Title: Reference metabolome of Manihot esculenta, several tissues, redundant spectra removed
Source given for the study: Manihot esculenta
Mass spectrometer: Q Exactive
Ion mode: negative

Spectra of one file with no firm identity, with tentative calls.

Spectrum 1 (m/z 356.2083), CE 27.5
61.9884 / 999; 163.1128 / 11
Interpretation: Tentative composition C18H30NO6-.

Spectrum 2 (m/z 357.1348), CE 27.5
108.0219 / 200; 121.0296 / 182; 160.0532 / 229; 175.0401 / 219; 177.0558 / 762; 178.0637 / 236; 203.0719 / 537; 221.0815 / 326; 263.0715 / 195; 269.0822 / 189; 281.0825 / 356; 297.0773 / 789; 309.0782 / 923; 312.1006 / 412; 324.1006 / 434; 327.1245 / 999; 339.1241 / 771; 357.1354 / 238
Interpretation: C20H21O6-; most likely C20H22O6 as [M-H]-. No structure assigned.
Possible structures for C20H22O6 [M-H]- (probability): Dehydrodiconiferyl alcohol, COc1cc(C2Oc3c(OC)cc(C=CCO)cc3C2CO)ccc1O, p=13% | COc1cc(C2Oc3cc(C=CCO)cc(OC)c3C2CO)ccc1O, p=6% | other, p=81%
Peak assignments: 108.0219 C6H4O2-• | 121.0296 C7H5O2- | 160.0532 C10H8O2-• | 175.0401 C10H7O3- | 177.0558 C10H9O3- | 178.0637 C10H10O3-• | 203.0719 C12H11O3- | 221.0815 C12H13O4- | 263.0715 C17H11O3- | 269.0822 C16H13O4- | 281.0825 C17H13O4- | 297.0773 C17H13O5- | 312.1006 C18H16O5-• | 324.1006 C19H16O5-• | 339.1241 C20H19O5- | 357.1354 C20H21O6- precursor

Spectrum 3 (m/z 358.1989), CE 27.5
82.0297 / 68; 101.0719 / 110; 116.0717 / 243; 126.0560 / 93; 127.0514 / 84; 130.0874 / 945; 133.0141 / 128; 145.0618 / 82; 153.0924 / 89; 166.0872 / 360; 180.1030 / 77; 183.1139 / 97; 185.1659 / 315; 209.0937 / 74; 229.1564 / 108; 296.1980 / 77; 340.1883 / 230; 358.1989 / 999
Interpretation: [M-H]- of C16H29N3O6; a weak lead is Glu-Val-Leu, CC(C)CC(NC(=O)C(NC(=O)C(N)CCC(=O)O)C(C)C)C(=O)O or something close to it.
Possible structures for C16H29N3O6 [M-H]- (probability): Glu-Val-Leu, CC(C)CC(NC(=O)C(NC(=O)C(N)CCC(=O)O)C(C)C)C(=O)O, p=10% | Glu-Val-Ile, CCC(C)C(NC(=O)C(NC(=O)C(N)CCC(=O)O)C(C)C)C(=O)O, p=8% | other, p=82%
Peak assignments: 82.0297 C4H4NO- | 101.0719 C4H9N2O- | 116.0717 C5H10NO2- | 126.0560 C6H8NO2- | 127.0514 C5H7N2O2- | 130.0874 C6H12NO2- | 133.0141 C4H5O5- | 145.0618 C5H9N2O3- | 153.0924 C9H13O2- | 166.0872 C9H12NO2- | 180.1030 C10H14NO2- | 183.1139 C9H15N2O2- | 185.1659 C10H21N2O- | 209.0937 C10H13N2O3- | 296.1980 C15H26N3O3- | 340.1883 C16H26N3O5- | 358.1989 C16H28N3O6- precursor

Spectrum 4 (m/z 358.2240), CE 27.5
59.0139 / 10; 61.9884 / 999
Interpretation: Tentative composition C18H32NO6-.

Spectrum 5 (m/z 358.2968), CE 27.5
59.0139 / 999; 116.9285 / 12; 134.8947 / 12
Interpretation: Tentative composition C20H40NO4-.
Peak assignments: 59.0139 C2H3O2-

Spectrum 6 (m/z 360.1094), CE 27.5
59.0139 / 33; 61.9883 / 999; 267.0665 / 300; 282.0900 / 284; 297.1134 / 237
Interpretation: Candidate ion formulas, none certain: C18H18NO7- 0.74. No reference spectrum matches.

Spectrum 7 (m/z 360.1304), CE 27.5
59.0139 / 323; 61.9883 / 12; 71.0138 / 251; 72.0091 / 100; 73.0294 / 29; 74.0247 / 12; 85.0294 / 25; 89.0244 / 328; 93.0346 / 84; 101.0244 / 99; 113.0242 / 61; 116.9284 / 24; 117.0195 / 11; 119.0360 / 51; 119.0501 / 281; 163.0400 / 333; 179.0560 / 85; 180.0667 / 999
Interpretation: Neutral losses: C6H12O6 to 180.0667. Candidate ion formulas, none certain: C15H22NO9- 0.80. Under C15H22NO9-: main product ions: 180.0667 C9H10NO3-, 179.0560 C6H11O6-, 163.0400 C9H7O3-, 119.0501 C8H7O-, 113.0242 C5H5O3-, 101.0244 C4H5O3-, 93.0346 C6H5O-, 89.0244 C3H5O3-, 72.0091 C2H2NO2-, 71.0138 C3H3O2-, 59.0139 C2H3O2-. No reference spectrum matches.

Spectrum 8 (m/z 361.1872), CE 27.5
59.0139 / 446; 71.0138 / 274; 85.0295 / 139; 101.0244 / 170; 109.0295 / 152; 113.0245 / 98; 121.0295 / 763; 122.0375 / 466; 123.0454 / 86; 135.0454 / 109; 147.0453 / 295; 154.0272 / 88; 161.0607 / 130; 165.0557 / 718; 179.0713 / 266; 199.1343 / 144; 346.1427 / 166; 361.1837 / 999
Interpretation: Neutral losses: C6H10O5 to 199.1343. By mass alone: 123.0454 C7H7O2-, 113.0245 C5H5O3-, 109.0295 C6H5O2-, 101.0244 C4H5O3-, 85.0295 C4H5O2-, 71.0138 C3H3O2-, 59.0139 C2H3O2-. No confident formula. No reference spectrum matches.

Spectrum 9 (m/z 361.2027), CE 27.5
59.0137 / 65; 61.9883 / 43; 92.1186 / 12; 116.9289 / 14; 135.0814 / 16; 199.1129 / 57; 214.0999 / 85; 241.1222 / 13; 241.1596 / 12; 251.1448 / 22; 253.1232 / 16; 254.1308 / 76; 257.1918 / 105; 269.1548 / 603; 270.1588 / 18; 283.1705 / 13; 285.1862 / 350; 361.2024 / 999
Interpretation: Tentative composition C21H29O5-.
Peak assignments: 59.0137 C2H3O2- | 199.1129 C14H15O- | 214.0999 C14H14O2-• | 254.1308 C17H18O2-• | 269.1548 C18H21O2- | 285.1862 C19H25O2- | 361.2024 C21H29O5- precursor

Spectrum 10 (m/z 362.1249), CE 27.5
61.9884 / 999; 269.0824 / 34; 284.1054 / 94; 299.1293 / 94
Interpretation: Tentative composition C18H20NO7-.

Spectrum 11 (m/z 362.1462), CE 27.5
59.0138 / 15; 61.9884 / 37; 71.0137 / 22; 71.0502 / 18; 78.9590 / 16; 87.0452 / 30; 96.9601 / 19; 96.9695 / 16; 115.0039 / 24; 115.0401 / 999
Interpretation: By mass alone: 115.0401 C5H7O3-. Candidate ion formulas, none certain: C15H24NO9- 0.74; C16H28NO4S2- 0.19. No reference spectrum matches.

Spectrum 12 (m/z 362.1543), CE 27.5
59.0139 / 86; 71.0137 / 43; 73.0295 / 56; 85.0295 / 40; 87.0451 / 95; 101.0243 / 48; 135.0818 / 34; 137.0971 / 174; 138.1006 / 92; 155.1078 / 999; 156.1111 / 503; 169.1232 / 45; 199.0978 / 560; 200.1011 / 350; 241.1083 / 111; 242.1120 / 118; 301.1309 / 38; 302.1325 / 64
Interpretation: Neutral losses: C6H10O5 to 200.1011. By mass alone: 155.1078 C9H15O2-, 137.0971 C9H13O-, 87.0451 C4H7O2-, 73.0295 C3H5O2-, 59.0139 C2H3O2-. No confident formula. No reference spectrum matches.

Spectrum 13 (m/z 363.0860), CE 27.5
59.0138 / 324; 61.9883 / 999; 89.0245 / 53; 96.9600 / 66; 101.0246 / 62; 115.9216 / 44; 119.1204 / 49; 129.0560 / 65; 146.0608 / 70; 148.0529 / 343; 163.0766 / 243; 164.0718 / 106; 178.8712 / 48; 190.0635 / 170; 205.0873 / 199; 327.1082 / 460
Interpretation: Neutral losses: HCl to 327.1082. By mass alone: 129.0560 C6H9O3-, 101.0246 C4H5O3-, 89.0245 C3H5O3-, 59.0138 C2H3O2-. Candidate ion formulas, none certain: C16H16ClN4O4- 0.22. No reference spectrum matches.

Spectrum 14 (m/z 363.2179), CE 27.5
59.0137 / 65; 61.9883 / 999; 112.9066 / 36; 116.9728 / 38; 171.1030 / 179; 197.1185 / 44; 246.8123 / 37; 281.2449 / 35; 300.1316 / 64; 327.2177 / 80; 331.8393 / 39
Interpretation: Tentative composition C21H31O5-. Much of the strong signal is not assigned to this ion.

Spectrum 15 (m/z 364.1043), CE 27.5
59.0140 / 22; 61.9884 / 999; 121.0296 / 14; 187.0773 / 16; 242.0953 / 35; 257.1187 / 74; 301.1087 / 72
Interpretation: Candidate ion formulas, none certain: C17H18NO8- 0.76. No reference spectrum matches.

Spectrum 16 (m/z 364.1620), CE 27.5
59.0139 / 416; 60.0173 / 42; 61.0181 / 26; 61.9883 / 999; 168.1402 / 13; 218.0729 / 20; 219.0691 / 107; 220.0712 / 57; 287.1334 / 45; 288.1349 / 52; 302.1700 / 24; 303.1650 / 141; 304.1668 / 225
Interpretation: By mass alone: 59.0139 C2H3O2-. No confident formula. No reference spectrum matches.

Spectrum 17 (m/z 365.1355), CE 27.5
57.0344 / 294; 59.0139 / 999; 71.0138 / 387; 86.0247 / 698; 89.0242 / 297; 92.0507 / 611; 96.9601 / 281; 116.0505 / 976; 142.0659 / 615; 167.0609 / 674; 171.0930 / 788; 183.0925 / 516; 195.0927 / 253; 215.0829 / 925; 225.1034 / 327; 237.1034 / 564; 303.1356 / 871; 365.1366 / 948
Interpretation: [M-H]- of C17H22N2O7; a weak lead is O=C(O)C1Cc2c([nH]c3ccccc23)C(C(O)C(O)C(O)C(O)CO)N1 or something close to it.
Possible structures for C17H22N2O7 [M-H]- (probability): O=C(O)C1Cc2c([nH]c3ccccc23)C(C(O)C(O)C(O)C(O)CO)N1, p=41% | Tryptophan 2-C-mannoside, NC(Cc1c(C2OC(CO)C(O)C(O)C2O)[nH]c2ccccc12)C(=O)O, p=4% | other, p=55%
Peak assignments: 57.0344 C3H5O- | 59.0139 C2H3O2- | 71.0138 C3H3O2- | 86.0247 C3H4NO2- | 89.0242 C3H5O3- | 92.0507 C6H6N- | 116.0505 C8H6N- | 142.0659 C10H8N- | 167.0609 C11H7N2- | 171.0930 C11H11N2- | 183.0925 C12H11N2- | 195.0927 C13H11N2- | 215.0829 C12H11N2O2- | 225.1034 C14H13N2O- | 237.1034 C15H13N2O- | 303.1356 C16H19N2O4- | 365.1366 C17H21N2O7- precursor

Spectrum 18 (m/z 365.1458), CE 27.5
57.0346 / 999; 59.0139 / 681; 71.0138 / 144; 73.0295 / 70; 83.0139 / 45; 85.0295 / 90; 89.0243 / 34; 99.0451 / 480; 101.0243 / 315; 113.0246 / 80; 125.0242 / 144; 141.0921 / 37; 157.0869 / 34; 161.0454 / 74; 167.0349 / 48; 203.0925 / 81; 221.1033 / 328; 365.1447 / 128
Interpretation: [M-H]- of C15H26O10; a weak lead is CC(C)OC1OC(COC(=O)CC(C)(O)CC(=O)O)C(O)C(O)C1O or something close to it. Class: Saccharolipids.
Possible structures for C15H26O10 [M-H]- (probability): CC(C)OC1OC(COC(=O)CC(C)(O)CC(=O)O)C(O)C(O)C1O, p=26% | CC(C)OC1OC(CO)C(OC(=O)CC(C)(O)CC(=O)O)C(O)C1O, p=8% | other, p=66%
Peak assignments: 57.0346 C3H5O- | 59.0139 C2H3O2- | 71.0138 C3H3O2- | 73.0295 C3H5O2- | 83.0139 C4H3O2- | 85.0295 C4H5O2- | 99.0451 C5H7O2- | 101.0243 C4H5O3- | 113.0246 C5H5O3- | 125.0242 C6H5O3- | 161.0454 C6H9O5- | 167.0349 C8H7O4- | 203.0925 C9H15O5- | 221.1033 C9H17O6- | 365.1447 C15H25O10- precursor

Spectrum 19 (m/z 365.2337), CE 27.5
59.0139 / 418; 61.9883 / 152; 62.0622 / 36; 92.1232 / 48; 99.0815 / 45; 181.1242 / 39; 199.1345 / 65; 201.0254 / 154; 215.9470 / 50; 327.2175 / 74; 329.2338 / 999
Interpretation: Tentative composition C21H33O5-.

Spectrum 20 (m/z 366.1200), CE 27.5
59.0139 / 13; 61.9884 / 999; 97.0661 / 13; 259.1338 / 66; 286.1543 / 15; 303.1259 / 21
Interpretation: Candidate ion formulas, none certain: C17H20NO8- 0.57. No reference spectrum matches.

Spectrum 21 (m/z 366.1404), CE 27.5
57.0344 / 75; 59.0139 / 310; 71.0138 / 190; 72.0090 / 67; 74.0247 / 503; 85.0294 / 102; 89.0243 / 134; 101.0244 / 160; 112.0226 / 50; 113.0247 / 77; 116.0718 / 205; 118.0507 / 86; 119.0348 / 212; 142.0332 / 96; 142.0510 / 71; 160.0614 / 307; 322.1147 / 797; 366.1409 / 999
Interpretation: C14H24NO10-; most likely C14H25NO10 as [M-H]-. No structure assigned.
Possible structures for C14H25NO10 [M-H]- (probability): CC(=O)NC1C(O)OC(CO)C(O)C1OC1OC(C)C(O)C(O)C1O, p=14% | CC(=O)NC1C(O)OC(CO)C(O)C1OC1CC(O)C(O)C(CO)O1, p=5% | N-Acetyl-6-O-fucosyl-glucosamine, CC(=O)NC(C=O)C(O)C(O)C(O)COC1OC(C)C(O)C(O)C1O, p=5% | COC1COC(OC2C(O)C(CO)OC(O)C2NC(C)=O)C(O)C1O, p=3% | beta-Fucp-(1->6)-GlcNAc, CC(=O)NC1C(O)OC(COC2OC(C)C(O)C(O)C2O)C(O)C1O, p=3% | other, p=70%
Peak assignments: 57.0344 C3H5O- | 59.0139 C2H3O2- | 71.0138 C3H3O2- | 72.0090 C2H2NO2- | 74.0247 C2H4NO2- | 85.0294 C4H5O2- | 89.0243 C3H5O3- | 101.0244 C4H5O3- | 113.0247 C5H5O3- | 116.0718 C5H10NO2- | 118.0507 C4H8NO3- | 119.0348 C4H7O4- | 142.0510 C6H8NO3- | 160.0614 C6H10NO4- | 322.1147 C12H20NO9- | 366.1409 C14H24NO10- precursor

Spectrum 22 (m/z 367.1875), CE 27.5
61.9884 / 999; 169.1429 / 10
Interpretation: Tentative composition C18H27N2O6-.

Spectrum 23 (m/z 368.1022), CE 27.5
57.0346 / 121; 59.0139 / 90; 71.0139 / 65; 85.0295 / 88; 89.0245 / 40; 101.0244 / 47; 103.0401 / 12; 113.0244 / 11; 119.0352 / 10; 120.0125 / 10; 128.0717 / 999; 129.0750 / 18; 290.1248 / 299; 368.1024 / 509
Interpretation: Candidate ion formulas, none certain: C13H22NO9S- 0.89. Under C13H22NO9S-: fragment formulas: 290.1248 C12H20NO7-, 128.0717 C6H10NO2-, 101.0244 C4H5O3-, 89.0245 C3H5O3-, 85.0295 C4H5O2-, 71.0139 C3H3O2-, 59.0139 C2H3O2-, 57.0346 C3H5O-. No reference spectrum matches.

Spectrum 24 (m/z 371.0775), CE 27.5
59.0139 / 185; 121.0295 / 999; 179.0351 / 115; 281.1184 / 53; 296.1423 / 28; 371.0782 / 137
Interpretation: C19H15O8-; most likely C19H16O8 as [M-H]-. No structure assigned.
Peak assignments: 59.0139 C2H3O2- | 121.0295 C7H5O2- | 179.0351 C9H7O4- | 371.0782 C19H15O8- precursor

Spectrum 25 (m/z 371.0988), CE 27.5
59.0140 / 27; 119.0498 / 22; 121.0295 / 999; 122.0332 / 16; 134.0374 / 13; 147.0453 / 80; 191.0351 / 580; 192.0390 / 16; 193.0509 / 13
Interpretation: Tentative composition C16H19O10-.
Peak assignments: 121.0295 C7H5O2- | 147.0453 C9H7O2- | 191.0351 C10H7O4-
